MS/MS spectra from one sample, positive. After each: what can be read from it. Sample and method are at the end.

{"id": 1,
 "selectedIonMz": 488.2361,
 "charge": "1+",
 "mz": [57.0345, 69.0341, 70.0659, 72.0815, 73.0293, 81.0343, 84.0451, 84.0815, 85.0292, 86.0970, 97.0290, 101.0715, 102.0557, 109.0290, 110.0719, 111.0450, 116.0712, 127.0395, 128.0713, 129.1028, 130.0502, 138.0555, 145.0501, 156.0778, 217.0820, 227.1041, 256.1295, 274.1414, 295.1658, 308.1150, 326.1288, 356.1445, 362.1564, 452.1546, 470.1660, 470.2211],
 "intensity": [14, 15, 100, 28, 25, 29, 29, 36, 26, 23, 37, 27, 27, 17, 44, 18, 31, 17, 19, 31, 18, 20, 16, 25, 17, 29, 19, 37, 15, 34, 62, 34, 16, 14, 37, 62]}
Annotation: Fragments with one fitting formula: 156.0778 C6H10N3O2+, 145.0501 C6H9O4+, 138.0555 C7H8NO2+, 130.0502 C5H8NO3+, 129.1028 C6H13N2O+, 128.0713 C6H10NO2+, 127.0395 C6H7O3+, 116.0712 C5H10NO2+, 111.0450 C6H7O2+, 110.0719 C5H8N3+, 109.0290 C6H5O2+, 102.0557 C4H8NO2+, 101.0715 C4H9N2O+, 97.0290 C5H5O2+, 86.0970 C5H12N+, 85.0292 C4H5O2+, 84.0815 C5H10N+, 84.0451 C4H6NO+, 81.0343 C5H5O+, 72.0815 C4H10N+, 70.0659 C4H8N+, 69.0341 C4H5O+. Observed at 319 s.

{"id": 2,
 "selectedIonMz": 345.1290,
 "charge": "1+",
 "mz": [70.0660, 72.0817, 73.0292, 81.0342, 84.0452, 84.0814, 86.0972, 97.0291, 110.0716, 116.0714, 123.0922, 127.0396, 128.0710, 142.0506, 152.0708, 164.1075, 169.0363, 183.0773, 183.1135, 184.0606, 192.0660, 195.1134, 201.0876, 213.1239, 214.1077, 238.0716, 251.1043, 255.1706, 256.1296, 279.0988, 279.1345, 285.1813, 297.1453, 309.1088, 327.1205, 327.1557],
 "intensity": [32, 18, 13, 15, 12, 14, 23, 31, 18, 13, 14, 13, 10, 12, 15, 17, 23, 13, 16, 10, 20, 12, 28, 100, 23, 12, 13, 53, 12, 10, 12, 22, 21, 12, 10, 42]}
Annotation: Tentative composition C14H21N2O8+. Confidence 0.54. Observed at 318 s.
Fragment ions: 327.1205 C14H19N2O7+ (loss of H2O); 309.1088 C14H17N2O6+ (loss of 2 H2O); 279.0988 C13H15N2O5+ (loss of CH6O3); 251.1043 C12H15N2O4+ (loss of C2H6O4); 238.0716 C11H12NO5+; 214.1077 C10H16NO4+; 213.1239 C10H17N2O3+; 201.0876 C8H13N2O4+; 195.1134 C10H15N2O2+; 192.0660 C10H10NO3+; 184.0606 C8H10NO4+; 183.1135 C9H15N2O2+; 183.0773 C8H11N2O3+; 164.1075 C10H14NO+; 152.0708 C8H10NO2+; 142.0506 C6H8NO3+; 128.0710 C6H10NO2+; 127.0396 C6H7O3+; 123.0922 C7H11N2+; 116.0714 C5H10NO2+; 97.0291 C5H5O2+; 86.0972 C5H12N+; 84.0814 C5H10N+; 84.0452 C4H6NO+; 81.0342 C5H5O+; 73.0292 C3H5O2+; 72.0817 C4H10N+; 70.0660 C4H8N+
Structure candidates, most likely first: 7% CCOc1ccc(NC2OC(CO)C(O)C(O)C2O)c([N+](=O)[O-])c1 as [M+H]+; 4% Acetaminophen glucuronide, CC(=O)Nc1ccc(OC2OC(C(=O)O)C(O)C(O)C2O)cc1 as [M+NH4]+; 89% something else

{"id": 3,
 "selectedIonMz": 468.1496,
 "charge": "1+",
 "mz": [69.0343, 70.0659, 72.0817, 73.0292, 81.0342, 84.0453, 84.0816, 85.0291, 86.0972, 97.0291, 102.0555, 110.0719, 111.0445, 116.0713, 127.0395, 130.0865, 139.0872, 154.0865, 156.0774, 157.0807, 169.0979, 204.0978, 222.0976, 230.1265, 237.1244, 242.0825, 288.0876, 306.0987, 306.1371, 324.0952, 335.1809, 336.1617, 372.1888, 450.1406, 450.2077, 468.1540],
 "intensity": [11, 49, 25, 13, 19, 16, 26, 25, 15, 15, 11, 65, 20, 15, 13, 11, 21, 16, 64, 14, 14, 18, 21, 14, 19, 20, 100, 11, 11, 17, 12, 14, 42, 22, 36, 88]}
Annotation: Tentative composition C21H26NO11+. Confidence 0.78. Observed at 317 s.
Fragment ions: 468.1540 C21H26NO11+ (precursor); 450.1406 C21H24NO10+ (loss of H2O); 306.0987 C15H16NO6+; 288.0876 C15H14NO5+; 242.0825 C14H12NO3+; 222.0976 C8H16NO6+; 154.0865 C8H12NO2+; 130.0865 C6H12NO2+; 127.0395 C6H7O3+; 116.0713 C5H10NO2+; 111.0445 C6H7O2+; 102.0555 C4H8NO2+; 97.0291 C5H5O2+; 86.0972 C5H12N+; 85.0291 C4H5O2+; 84.0816 C5H10N+; 84.0453 C4H6NO+; 81.0342 C5H5O+; 73.0292 C3H5O2+; 72.0817 C4H10N+; 70.0659 C4H8N+; 69.0343 C4H5O+

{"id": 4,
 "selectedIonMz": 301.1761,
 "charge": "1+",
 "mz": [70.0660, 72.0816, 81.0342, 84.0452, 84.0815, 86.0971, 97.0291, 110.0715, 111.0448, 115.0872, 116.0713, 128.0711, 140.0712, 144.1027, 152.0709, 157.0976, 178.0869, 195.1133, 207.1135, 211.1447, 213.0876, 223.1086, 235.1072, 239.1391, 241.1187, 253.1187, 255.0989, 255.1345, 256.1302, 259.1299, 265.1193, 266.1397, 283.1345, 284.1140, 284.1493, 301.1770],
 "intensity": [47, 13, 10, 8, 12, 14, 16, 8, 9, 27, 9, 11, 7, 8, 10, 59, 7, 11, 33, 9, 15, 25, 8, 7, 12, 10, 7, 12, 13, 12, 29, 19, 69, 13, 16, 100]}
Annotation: Neutral losses: H2O + NH3 to 266.1397, C3H6 to 259.1299, C2H6O to 255.1345. Fragments with one fitting formula: 157.0976 C7H13N2O2+, 152.0709 C8H10NO2+, 144.1027 C7H14NO2+, 140.0712 C7H10NO2+, 128.0711 C6H10NO2+, 116.0713 C5H10NO2+, 115.0872 C5H11N2O+, 111.0448 C6H7O2+, 110.0715 C5H8N3+, 97.0291 C5H5O2+, 86.0971 C5H12N+, 84.0815 C5H10N+, 84.0452 C4H6NO+, 81.0342 C5H5O+, 72.0816 C4H10N+, 70.0660 C4H8N+. Observed at 318 s.

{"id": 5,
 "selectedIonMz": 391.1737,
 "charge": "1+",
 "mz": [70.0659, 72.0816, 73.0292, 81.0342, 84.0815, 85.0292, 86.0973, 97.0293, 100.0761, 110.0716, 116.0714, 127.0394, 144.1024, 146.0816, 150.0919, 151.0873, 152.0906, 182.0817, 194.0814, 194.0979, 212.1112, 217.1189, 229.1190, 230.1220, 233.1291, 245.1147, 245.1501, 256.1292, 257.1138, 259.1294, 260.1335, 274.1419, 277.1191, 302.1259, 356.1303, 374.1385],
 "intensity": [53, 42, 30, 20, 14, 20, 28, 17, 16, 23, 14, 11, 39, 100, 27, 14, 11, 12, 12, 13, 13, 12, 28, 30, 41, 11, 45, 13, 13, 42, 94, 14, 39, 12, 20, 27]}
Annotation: Fragments with one fitting formula: 151.0873 C8H11N2O+, 150.0919 C9H12NO+, 146.0816 C6H12NO3+, 144.1024 C7H14NO2+, 127.0394 C6H7O3+, 116.0714 C5H10NO2+, 110.0716 C5H8N3+, 100.0761 C5H10NO+, 97.0293 C5H5O2+, 86.0973 C5H12N+, 85.0292 C4H5O2+, 84.0815 C5H10N+, 81.0342 C5H5O+, 73.0292 C3H5O2+, 70.0659 C4H8N+. Observed at 317 s.

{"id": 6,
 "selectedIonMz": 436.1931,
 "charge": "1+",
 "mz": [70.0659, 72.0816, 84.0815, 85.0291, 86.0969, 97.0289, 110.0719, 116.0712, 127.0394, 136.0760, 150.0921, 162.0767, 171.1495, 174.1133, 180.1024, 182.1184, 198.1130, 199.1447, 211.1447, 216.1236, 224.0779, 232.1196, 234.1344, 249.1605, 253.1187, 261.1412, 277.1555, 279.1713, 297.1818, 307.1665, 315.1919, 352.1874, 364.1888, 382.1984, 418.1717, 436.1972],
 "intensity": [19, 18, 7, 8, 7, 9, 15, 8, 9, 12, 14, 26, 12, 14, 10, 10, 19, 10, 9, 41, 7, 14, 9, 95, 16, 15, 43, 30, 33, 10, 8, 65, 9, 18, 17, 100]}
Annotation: Formula candidates: C18H34N3O5S2+ (score 0.09, explains 92%). Fragments with one fitting formula: 174.1133 C8H16NO3+, 171.1495 C9H19N2O+, 162.0767 C6H12NO4+, 150.0921 C9H12NO+, 136.0760 C8H10NO+, 127.0394 C6H7O3+, 116.0712 C5H10NO2+, 110.0719 C5H8N3+, 97.0289 C5H5O2+, 86.0969 C5H12N+, 85.0291 C4H5O2+, 84.0815 C5H10N+, 72.0816 C4H10N+, 70.0659 C4H8N+. Observed at 317 s.

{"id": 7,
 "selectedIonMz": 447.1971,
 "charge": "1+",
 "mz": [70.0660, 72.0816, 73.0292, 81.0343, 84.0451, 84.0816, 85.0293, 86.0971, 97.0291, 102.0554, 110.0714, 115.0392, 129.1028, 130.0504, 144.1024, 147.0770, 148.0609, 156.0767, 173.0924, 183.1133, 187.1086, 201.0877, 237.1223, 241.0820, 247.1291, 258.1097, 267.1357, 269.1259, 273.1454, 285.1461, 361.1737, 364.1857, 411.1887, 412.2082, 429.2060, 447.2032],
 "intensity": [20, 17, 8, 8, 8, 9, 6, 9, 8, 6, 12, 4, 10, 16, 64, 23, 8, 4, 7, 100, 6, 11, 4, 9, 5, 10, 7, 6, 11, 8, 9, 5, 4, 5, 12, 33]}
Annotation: Formula candidates: C19H31N2O10+ (score 0.48, explains 78%). Fragments with one fitting formula: 173.0924 C7H13N2O3+, 148.0609 C5H10NO4+, 147.0770 C5H11N2O3+, 144.1024 C7H14NO2+, 130.0504 C5H8NO3+, 129.1028 C6H13N2O+, 110.0714 C5H8N3+, 102.0554 C4H8NO2+, 97.0291 C5H5O2+, 86.0971 C5H12N+, 85.0293 C4H5O2+, 84.0816 C5H10N+, 84.0451 C4H6NO+, 81.0343 C5H5O+, 73.0292 C3H5O2+, 72.0816 C4H10N+. Observed at 320 s.

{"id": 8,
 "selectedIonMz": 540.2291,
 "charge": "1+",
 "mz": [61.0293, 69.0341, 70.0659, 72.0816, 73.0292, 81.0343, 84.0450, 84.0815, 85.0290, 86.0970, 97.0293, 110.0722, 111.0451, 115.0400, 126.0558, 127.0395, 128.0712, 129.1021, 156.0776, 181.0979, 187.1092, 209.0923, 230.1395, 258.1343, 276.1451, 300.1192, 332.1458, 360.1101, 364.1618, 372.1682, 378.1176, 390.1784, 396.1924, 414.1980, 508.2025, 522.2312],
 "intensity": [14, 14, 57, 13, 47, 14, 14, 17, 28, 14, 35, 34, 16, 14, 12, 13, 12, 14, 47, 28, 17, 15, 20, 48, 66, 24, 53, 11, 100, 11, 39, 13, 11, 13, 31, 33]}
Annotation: Fragments with one fitting formula: 156.0776 C6H10N3O2+, 128.0712 C6H10NO2+, 127.0395 C6H7O3+, 126.0558 C6H8NO2+, 110.0722 C5H8N3+, 97.0293 C5H5O2+, 86.0970 C5H12N+, 85.0290 C4H5O2+, 84.0815 C5H10N+, 84.0450 C4H6NO+, 81.0343 C5H5O+, 73.0292 C3H5O2+, 70.0659 C4H8N+, 69.0341 C4H5O+. Observed at 317 s.

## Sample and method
Source given for the study: cereal vinegar sediment (food)
Mass spectrometer: Q Exactive HF-X
Run details: method: positive mode, HSS T3, Q Exactive HF-X; material: cereal vinegar sediment; extract: 80% methanol
Project: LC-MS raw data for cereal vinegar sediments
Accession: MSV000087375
